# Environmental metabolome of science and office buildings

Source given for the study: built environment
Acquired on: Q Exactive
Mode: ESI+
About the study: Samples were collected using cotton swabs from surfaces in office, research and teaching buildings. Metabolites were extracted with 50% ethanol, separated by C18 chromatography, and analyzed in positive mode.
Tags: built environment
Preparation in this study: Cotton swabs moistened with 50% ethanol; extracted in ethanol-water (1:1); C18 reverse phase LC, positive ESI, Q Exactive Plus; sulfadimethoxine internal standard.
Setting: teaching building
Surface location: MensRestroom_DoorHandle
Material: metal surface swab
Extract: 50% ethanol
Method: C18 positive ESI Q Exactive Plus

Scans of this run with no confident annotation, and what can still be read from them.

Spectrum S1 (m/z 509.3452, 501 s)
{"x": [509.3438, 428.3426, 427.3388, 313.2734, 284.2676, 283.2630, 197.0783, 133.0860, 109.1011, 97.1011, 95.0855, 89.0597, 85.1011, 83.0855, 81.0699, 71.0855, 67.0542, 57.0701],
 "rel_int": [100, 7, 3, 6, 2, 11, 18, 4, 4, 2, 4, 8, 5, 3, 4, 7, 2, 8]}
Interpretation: Ion C27H50NaO7+, likely [M+Na]+ of C27H50O7; structure open. (p = 0.90).
Peaks: 509.3438 = C27H50NaO7+ precursor; 427.3388 = C23H48NaO5+ (C4H2O2 lost); 313.2734 = C19H37O3+; 283.2630 = C18H35O2+; 197.0783 = C8H14NaO4+; 109.1011 = C8H13+; 97.1011 = C7H13+; 95.0855 = C7H11+; 85.1011 = C6H13+; 83.0855 = C6H11+; 81.0699 = C6H9+; 71.0855 = C5H11+; 67.0542 = C5H7+; 57.0701 = C4H9+

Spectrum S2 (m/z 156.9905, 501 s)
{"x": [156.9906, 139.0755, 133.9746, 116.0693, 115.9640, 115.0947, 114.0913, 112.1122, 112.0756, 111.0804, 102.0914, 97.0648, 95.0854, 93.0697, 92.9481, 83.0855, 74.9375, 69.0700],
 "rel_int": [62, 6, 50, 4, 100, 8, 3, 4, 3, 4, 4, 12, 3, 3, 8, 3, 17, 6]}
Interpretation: Likely inorganic or metal-containing ion. (p = 0.80)

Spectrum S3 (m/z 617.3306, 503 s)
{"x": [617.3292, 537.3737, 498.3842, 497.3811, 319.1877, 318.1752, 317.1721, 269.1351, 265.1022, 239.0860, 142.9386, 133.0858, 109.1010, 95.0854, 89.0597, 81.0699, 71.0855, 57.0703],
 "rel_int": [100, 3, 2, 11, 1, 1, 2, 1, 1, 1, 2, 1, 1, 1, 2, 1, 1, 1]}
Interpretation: Neutral losses: SO3 to 537.3737. Low-mass fragments fit 133.0858 C6H13O3+, 109.1010 C8H13+, 95.0854 C7H11+, 89.0597 C4H9O2+, 81.0699 C6H9+, 71.0855 C5H11+, 57.0703 C4H9+. Possible markers: 89.0597 (polyethylene glycol unit).

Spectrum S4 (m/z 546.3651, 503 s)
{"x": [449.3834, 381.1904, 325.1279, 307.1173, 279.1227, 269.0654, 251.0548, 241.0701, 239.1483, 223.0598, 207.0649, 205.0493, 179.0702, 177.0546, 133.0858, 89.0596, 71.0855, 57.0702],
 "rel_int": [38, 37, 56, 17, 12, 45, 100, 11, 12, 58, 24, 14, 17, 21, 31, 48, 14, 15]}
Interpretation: Ion formula probably C25H56NO9S+. This scan alone may not settle the call.

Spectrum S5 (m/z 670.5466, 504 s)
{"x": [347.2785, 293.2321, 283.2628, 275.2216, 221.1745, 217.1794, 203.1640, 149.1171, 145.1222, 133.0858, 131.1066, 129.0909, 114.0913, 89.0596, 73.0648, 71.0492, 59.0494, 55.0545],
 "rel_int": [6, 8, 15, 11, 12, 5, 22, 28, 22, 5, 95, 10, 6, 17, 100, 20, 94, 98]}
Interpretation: Ion C35H76NO10+, likely [M+NH4]+ of C35H72O10; structure open. (p = 0.78).
Peaks: 347.2785 = C19H39O5+; 293.2321 = C15H33O5+; 283.2628 = C18H35O2+; 275.2216 = C15H31O4+; 221.1745 = C11H25O4+; 217.1794 = C12H25O3+; 203.1640 = C11H23O3+; 149.1171 = C7H17O3+; 145.1222 = C8H17O2+; 131.1066 = C7H15O2+; 129.0909 = C7H13O2+; 73.0648 = C4H9O+; 71.0492 = C4H7O+; 59.0494 = C3H7O+; 55.0545 = C4H7+
Structure candidates for C35H72O10 [M+NH4]+, most likely first: OCCCCOCCCCOCCCCOCCCCOCCCCOCCCCOCCCCOCCCCOCCCO (in silico) (0.18); other (0.82)

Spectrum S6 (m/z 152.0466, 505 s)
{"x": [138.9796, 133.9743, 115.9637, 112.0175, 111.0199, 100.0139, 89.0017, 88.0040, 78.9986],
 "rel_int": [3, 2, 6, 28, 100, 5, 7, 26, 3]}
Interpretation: Tentative formulas, best first: C4H11NO3P+ 0.09.

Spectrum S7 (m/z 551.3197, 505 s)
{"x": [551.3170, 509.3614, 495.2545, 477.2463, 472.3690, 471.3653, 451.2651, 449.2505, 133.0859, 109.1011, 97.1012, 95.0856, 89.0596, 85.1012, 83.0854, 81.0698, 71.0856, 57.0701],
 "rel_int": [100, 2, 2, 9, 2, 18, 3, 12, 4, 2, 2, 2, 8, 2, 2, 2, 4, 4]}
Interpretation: Ion formula probably C28H48NaO9+. (p = 0.64).
Peaks: 551.3170 = C28H48NaO9+ precursor; 495.2545 = C24H40NaO9+ (C4H8 lost); 477.2463 = C24H38NaO8+ (C4H10O lost); 451.2651 = C23H40NaO7+; 449.2505 = C23H38NaO7+; 133.0859 = C6H13O3+; 109.1011 = C8H13+; 97.1012 = C7H13+; 95.0856 = C7H11+; 89.0596 = C4H9O2+; 85.1012 = C6H13+; 83.0854 = C6H11+; 81.0698 = C6H9+; 71.0856 = C5H11+; 57.0701 = C4H9+

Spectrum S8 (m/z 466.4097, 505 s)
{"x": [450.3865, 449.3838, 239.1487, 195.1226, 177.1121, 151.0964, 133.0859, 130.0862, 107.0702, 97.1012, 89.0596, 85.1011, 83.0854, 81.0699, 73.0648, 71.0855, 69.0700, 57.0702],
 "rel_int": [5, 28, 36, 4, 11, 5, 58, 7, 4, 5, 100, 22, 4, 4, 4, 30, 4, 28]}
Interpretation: Tentatively CCCCCCCCCCCCCCCOCCOCCOCCOCCOCCO or a related isomer (C25H52O6, [M+NH4]+). Class: Organooxygen compounds. (p = 0.52).
Peaks: 449.3838 = C25H53O6+ (NH3 lost); 239.1487 = C10H23O6+; 151.0964 = C6H15O4+; 97.1012 = C7H13+; 85.1011 = C6H13+; 83.0854 = C6H11+; 73.0648 = C4H9O+; 71.0855 = C5H11+; 57.0702 = C4H9+
Structure candidates for C25H52O6 [M+NH4]+, most likely first: CCCCCCCCCCCCCCCOCCOCCOCCOCCOCCO (0.52); other (0.48)

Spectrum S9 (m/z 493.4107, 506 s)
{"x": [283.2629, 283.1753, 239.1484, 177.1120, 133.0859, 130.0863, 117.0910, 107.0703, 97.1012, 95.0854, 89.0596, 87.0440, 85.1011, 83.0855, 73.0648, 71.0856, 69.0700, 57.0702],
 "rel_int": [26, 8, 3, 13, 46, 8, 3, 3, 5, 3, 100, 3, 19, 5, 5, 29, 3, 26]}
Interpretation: Tentatively CCCCCCCCCCCCCCCOCCOCCOCCOCCOCCOCCO or a related isomer (C27H56O7, [M+H]+). Class: Organooxygen compounds. (p = 0.54).
Peaks: 283.1753 = C12H27O7+; 97.1012 = C7H13+; 85.1011 = C6H13+; 83.0855 = C6H11+; 73.0648 = C4H9O+; 71.0856 = C5H11+; 57.0702 = C4H9+
Structure candidates for C27H56O7 [M+H]+, most likely first: CCCCCCCCCCCCCCCOCCOCCOCCOCCOCCOCCO (0.54); other (0.46)

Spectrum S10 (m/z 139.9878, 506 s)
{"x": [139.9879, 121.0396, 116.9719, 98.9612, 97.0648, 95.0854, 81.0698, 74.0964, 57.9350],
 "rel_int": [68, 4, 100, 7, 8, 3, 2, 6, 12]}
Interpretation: Likely inorganic or metal-containing ion. (p = 0.80)

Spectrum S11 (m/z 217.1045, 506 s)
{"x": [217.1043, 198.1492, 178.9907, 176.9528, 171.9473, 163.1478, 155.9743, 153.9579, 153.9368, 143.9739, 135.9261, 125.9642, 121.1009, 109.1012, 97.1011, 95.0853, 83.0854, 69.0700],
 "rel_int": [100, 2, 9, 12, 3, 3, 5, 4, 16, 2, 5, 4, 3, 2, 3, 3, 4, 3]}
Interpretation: Ion formula probably C8H18NaO5+. This scan alone may not settle the call.

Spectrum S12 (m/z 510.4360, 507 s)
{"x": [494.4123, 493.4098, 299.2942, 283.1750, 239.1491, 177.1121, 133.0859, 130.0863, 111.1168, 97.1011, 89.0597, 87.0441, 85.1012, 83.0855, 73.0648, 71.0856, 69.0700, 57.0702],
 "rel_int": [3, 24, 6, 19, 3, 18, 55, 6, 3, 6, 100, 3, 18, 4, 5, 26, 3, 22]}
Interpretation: Tentatively CCCCCCCCCCCCCCCOCCOCCOCCOCCOCCOCCO or a related isomer (C27H56O7, [M+NH4]+). Class: Organooxygen compounds. (p = 0.56).
Peaks: 493.4098 = C27H57O7+ (NH3 lost); 283.1750 = C12H27O7+; 97.1011 = C7H13+; 85.1012 = C6H13+; 73.0648 = C4H9O+; 71.0856 = C5H11+; 57.0702 = C4H9+
Structure candidates for C27H56O7 [M+NH4]+, most likely first: CCCCCCCCCCCCCCCOCCOCCOCCOCCOCCOCCO (0.56); other (0.44)

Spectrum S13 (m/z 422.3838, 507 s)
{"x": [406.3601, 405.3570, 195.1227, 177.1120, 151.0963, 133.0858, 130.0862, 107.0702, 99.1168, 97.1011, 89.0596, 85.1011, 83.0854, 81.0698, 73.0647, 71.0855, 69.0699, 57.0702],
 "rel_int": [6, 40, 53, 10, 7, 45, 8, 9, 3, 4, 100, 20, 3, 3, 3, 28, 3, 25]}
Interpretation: Likely 2-[2-[2-(2-pentadecoxyethoxy)ethoxy]ethoxy]ethanol, CCCCCCCCCCCCCCCOCCOCCOCCOCCO or a close isomer (C23H48O5, [M+NH4]+). Class: Organooxygen compounds. (p = 0.70).
Peaks: 405.3570 = C23H49O5+ (NH3 lost); 195.1227 = C8H19O5+; 151.0963 = C6H15O4+; 107.0702 = C4H11O3+; 97.1011 = C7H13+; 85.1011 = C6H13+; 71.0855 = C5H11+; 57.0702 = C4H9+
Structure candidates for C23H48O5 [M+NH4]+, most likely first: 2-[2-[2-(2-pentadecoxyethoxy)ethoxy]ethoxy]ethanol, CCCCCCCCCCCCCCCOCCOCCOCCOCCO (0.70); other (0.30)

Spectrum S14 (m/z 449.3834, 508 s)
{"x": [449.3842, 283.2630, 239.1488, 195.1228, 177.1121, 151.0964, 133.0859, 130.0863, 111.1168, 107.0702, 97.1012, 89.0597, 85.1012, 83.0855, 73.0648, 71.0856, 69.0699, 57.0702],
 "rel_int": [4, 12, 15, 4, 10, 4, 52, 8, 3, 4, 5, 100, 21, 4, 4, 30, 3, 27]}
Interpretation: Tentatively CCCCCCCCCCCCCCCOCCOCCOCCOCCOCCO or a related isomer (C25H52O6, [M+H]+). Class: Organooxygen compounds. (p = 0.62).
Peaks: 449.3842 = C25H53O6+ precursor; 239.1488 = C10H23O6+; 97.1012 = C7H13+; 85.1012 = C6H13+; 73.0648 = C4H9O+; 71.0856 = C5H11+; 57.0702 = C4H9+
Structure candidates for C25H52O6 [M+H]+, most likely first: CCCCCCCCCCCCCCCOCCOCCOCCOCCOCCO (0.62); other (0.38)

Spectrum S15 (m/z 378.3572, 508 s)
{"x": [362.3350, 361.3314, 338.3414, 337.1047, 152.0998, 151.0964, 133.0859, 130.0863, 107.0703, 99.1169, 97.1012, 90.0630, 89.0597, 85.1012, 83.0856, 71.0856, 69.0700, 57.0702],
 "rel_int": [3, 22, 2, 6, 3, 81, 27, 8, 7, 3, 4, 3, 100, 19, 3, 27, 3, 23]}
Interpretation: Tentatively 2-[2-(2-pentadecoxyethoxy)ethoxy]ethanol, CCCCCCCCCCCCCCCOCCOCCOCCO or a related isomer (C21H44O4, [M+NH4]+). Class: Organooxygen compounds. (p = 0.63).
Peaks: 361.3314 = C21H45O4+ (NH3 lost); 151.0964 = C6H15O4+; 107.0703 = C4H11O3+; 97.1012 = C7H13+; 85.1012 = C6H13+; 71.0856 = C5H11+; 57.0702 = C4H9+
Structure candidates for C21H44O4 [M+NH4]+, most likely first: 2-[2-(2-pentadecoxyethoxy)ethoxy]ethanol, CCCCCCCCCCCCCCCOCCOCCOCCO (0.63); other (0.37)

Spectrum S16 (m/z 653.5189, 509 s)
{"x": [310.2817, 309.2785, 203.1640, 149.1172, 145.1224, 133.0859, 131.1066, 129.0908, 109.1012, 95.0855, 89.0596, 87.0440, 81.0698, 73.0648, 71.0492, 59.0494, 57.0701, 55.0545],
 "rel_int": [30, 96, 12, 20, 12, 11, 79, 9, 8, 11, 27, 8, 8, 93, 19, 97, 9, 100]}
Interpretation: Ion formula probably C35H73O10+. This scan alone may not settle the call. (p = 0.70).
Peaks: 309.2785 = C20H37O2+; 203.1640 = C11H23O3+; 149.1172 = C7H17O3+; 145.1224 = C8H17O2+; 131.1066 = C7H15O2+; 129.0908 = C7H13O2+; 109.1012 = C8H13+; 95.0855 = C7H11+; 87.0440 = C4H7O2+; 81.0698 = C6H9+; 73.0648 = C4H9O+; 71.0492 = C4H7O+; 59.0494 = C3H7O+; 57.0701 = C4H9+; 55.0545 = C4H7+

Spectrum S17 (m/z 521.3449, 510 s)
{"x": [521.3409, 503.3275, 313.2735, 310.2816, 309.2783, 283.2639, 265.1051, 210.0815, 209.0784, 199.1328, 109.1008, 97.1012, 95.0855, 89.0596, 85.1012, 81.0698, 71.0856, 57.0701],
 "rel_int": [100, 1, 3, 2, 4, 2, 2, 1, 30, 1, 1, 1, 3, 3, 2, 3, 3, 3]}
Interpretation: Tentative formulas, best first: C28H50NaO7+ 0.23. Low-mass fragments fit 95.0855 C7H11+, 89.0596 C4H9O2+, 85.1012 C6H13+, 81.0698 C6H9+, 71.0856 C5H11+, 57.0701 C4H9+.

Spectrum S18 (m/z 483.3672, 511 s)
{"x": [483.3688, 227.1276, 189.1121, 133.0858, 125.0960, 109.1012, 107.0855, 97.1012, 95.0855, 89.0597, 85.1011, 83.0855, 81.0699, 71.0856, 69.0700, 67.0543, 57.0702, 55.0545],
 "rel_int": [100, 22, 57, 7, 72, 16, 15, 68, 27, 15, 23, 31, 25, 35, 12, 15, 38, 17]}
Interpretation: Ion formula probably C28H51O6+. May be an in-source fragment. (p = 0.70).
Peaks: 483.3688 = C28H51O6+ precursor; 227.1276 = C12H19O4+; 189.1121 = C9H17O4+; 125.0960 = C8H13O+; 109.1012 = C8H13+; 107.0855 = C8H11+; 97.1012 = C7H13+; 95.0855 = C7H11+; 85.1011 = C6H13+; 83.0855 = C6H11+; 81.0699 = C6H9+; 71.0856 = C5H11+; 69.0700 = C5H9+; 67.0543 = C5H7+; 57.0702 = C4H9+; 55.0545 = C4H7+

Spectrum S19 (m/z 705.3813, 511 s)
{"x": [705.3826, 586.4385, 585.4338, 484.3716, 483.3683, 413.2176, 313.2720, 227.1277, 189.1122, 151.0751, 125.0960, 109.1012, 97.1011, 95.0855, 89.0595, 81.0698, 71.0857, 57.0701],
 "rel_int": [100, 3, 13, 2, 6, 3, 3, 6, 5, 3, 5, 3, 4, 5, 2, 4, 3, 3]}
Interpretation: Tentative formulas, best first: C34H61N2O9S2+ 0.30. Low-mass fragments fit 125.0960 C8H13O+, 109.1012 C8H13+, 97.1011 C7H13+, 95.0855 C7H11+, 89.0595 C4H9O2+, 81.0698 C6H9+, 71.0857 C5H11+, 57.0701 C4H9+. Possible markers: 89.0595 (polyethylene glycol unit).

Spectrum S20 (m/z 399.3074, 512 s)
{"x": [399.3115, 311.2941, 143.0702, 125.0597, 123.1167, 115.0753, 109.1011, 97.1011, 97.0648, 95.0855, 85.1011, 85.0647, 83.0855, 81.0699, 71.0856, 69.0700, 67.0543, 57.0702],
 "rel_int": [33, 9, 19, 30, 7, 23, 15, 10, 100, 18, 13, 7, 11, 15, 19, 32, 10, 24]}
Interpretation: Ion formula probably C23H43O5+. (p = 0.74).
Peaks: 399.3115 = C23H43O5+ precursor; 311.2941 = C20H39O2+ (C3H4O3 lost); 143.0702 = C7H11O3+; 125.0597 = C7H9O2+; 123.1167 = C9H15+; 115.0753 = C6H11O2+; 109.1011 = C8H13+; 97.1011 = C7H13+; 97.0648 = C6H9O+; 95.0855 = C7H11+; 85.1011 = C6H13+; 85.0647 = C5H9O+; 83.0855 = C6H11+; 81.0699 = C6H9+; 71.0856 = C5H11+; 69.0700 = C5H9+; 67.0543 = C5H7+; 57.0702 = C4H9+

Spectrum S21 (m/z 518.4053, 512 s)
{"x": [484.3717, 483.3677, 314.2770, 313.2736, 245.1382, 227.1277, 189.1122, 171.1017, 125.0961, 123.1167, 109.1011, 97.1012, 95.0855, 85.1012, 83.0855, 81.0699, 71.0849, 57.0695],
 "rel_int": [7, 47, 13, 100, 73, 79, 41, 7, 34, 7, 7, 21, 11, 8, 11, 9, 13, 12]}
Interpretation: Ion formula probably C28H56NO7+.
Peaks: 483.3677 = C28H51O6+ (H2O + NH3 lost); 313.2736 = C19H37O3+; 245.1382 = C12H21O5+; 227.1277 = C12H19O4+; 189.1122 = C9H17O4+; 171.1017 = C9H15O3+; 125.0961 = C8H13O+; 123.1167 = C9H15+; 109.1011 = C8H13+; 97.1012 = C7H13+; 95.0855 = C7H11+; 85.1012 = C6H13+; 83.0855 = C6H11+; 81.0699 = C6H9+; 71.0849 = C5H11+; 57.0695 = C4H9+

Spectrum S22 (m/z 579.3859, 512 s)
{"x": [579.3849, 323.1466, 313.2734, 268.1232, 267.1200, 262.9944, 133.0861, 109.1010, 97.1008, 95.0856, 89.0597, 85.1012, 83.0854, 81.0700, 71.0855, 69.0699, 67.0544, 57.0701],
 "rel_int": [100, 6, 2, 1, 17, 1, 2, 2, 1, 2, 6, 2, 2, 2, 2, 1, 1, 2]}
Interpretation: Ion formula probably C31H56NaO8+.
Peaks: 579.3849 = C31H56NaO8+ precursor; 323.1466 = C15H24NaO6+; 313.2734 = C19H37O3+; 267.1200 = C12H20NaO5+; 109.1010 = C8H13+; 97.1008 = C7H13+; 95.0856 = C7H11+; 85.1012 = C6H13+; 83.0854 = C6H11+; 81.0700 = C6H9+; 71.0855 = C5H11+; 69.0699 = C5H9+; 67.0544 = C5H7+; 57.0701 = C4H9+

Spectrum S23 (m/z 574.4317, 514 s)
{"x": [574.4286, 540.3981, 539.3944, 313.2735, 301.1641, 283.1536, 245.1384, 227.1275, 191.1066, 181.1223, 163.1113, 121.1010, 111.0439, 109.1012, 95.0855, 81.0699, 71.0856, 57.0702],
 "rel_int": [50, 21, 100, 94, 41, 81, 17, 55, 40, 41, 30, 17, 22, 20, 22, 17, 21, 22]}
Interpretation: Ion formula probably C31H60NO8+.
Peaks: 574.4286 = C31H60NO8+ precursor; 539.3944 = C31H55O7+ (H2O + NH3 lost); 313.2735 = C19H37O3+; 301.1641 = C15H25O6+; 283.1536 = C15H23O5+; 245.1384 = C12H21O5+; 227.1275 = C12H19O4+; 191.1066 = C12H15O2+; 181.1223 = C11H17O2+; 163.1113 = C11H15O+; 121.1010 = C9H13+; 111.0439 = C6H7O2+; 109.1012 = C8H13+; 95.0855 = C7H11+; 81.0699 = C6H9+; 71.0856 = C5H11+; 57.0702 = C4H9+

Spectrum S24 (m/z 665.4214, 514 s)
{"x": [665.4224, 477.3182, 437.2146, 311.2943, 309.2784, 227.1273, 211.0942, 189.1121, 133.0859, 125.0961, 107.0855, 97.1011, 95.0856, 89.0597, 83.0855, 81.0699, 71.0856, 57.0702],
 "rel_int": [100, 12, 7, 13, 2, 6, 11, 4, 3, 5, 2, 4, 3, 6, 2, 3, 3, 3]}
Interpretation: Ion formula probably C35H62NaO10+.
Peaks: 665.4224 = C35H62NaO10+ precursor; 477.3182 = C26H46NaO6+; 437.2146 = C21H34NaO8+; 311.2943 = C20H39O2+; 309.2784 = C20H37O2+; 227.1273 = C12H19O4+; 211.0942 = C9H16NaO4+; 189.1121 = C9H17O4+; 125.0961 = C8H13O+; 107.0855 = C8H11+; 97.1011 = C7H13+; 95.0856 = C7H11+; 83.0855 = C6H11+; 81.0699 = C6H9+; 71.0856 = C5H11+; 57.0702 = C4H9+

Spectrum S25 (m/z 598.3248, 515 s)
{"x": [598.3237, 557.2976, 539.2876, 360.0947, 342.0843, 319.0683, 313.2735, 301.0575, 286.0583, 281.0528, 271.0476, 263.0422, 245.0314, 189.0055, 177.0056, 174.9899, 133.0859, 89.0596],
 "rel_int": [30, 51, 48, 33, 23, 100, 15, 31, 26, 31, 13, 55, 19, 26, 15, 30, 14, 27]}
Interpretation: Low-mass fragments fit 133.0859 C6H13O3+, 89.0596 C4H9O2+. Possible markers: 89.0596 (polyethylene glycol unit).
